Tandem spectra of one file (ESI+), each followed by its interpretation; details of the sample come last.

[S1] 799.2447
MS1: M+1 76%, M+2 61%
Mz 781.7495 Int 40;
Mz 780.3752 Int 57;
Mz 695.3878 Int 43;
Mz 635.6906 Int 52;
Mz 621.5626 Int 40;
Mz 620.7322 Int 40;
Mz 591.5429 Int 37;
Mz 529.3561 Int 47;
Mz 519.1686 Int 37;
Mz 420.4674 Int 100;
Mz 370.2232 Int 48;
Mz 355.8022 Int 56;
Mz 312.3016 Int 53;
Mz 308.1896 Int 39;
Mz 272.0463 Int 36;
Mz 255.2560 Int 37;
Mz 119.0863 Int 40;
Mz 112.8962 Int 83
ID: No confident formula. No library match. RT = 21.3 min Collision energy 15.

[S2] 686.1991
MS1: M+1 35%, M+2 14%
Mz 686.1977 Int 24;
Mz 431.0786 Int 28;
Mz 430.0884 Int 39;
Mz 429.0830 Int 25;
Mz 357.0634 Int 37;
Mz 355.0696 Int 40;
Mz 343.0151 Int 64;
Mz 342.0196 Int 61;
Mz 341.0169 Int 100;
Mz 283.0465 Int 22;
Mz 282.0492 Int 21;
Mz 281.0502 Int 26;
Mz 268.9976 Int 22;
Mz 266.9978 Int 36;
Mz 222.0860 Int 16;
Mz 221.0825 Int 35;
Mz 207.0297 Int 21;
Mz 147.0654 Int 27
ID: Small ions: 147.0654 C6H11O4+. No confident formula. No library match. RT = 23.8 min Collision energy 15.

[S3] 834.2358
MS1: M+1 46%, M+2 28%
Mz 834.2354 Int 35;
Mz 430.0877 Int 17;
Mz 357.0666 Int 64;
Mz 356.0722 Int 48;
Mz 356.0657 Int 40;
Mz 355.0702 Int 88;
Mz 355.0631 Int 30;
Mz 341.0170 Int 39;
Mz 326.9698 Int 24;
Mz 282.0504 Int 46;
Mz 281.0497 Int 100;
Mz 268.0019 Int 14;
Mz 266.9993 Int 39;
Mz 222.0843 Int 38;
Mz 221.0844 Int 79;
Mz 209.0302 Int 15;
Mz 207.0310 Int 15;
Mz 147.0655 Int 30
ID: Small ions: 147.0655 C6H11O4+. No confident formula. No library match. RT = 22.9 min Collision energy 15.

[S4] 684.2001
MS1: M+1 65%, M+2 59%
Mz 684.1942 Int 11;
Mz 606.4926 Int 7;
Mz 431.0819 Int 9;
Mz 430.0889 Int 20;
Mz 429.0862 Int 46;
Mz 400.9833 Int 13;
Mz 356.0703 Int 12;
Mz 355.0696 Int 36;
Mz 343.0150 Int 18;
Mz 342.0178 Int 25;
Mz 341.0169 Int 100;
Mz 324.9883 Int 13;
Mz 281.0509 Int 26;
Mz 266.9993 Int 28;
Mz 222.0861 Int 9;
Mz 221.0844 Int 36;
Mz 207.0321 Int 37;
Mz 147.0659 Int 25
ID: Small ions: 147.0659 C6H11O4+. No confident formula. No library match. RT = 21.8 min Collision energy 15.

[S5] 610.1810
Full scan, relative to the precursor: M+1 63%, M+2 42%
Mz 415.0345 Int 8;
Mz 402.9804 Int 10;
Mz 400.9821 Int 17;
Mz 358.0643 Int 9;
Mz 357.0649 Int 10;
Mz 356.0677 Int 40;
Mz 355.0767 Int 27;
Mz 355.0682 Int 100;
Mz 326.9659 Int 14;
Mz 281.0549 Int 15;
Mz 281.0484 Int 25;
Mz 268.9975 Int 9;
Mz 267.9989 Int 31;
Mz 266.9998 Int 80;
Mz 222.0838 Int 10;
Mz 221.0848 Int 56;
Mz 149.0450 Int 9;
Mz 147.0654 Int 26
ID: Small ions: 149.0450 C5H9O5+, 147.0654 C6H11O4+. No confident formula. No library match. RT = 21.0 min Collision energy 15.

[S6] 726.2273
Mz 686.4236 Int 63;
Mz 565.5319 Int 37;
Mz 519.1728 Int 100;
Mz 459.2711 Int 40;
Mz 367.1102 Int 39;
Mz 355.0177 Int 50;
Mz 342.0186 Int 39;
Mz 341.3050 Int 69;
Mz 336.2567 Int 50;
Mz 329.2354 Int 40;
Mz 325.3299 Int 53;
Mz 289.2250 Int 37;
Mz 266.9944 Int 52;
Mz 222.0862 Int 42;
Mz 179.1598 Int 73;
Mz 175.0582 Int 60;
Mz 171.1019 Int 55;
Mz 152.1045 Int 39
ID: Ion formula probably C33H41O18+. The selected precursor is its M+1 isotope peak. The spectrum may be mixed. RT = 20.6 min Collision energy 15.

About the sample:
Mass spectrometer: Waters SYNAPT G2-S
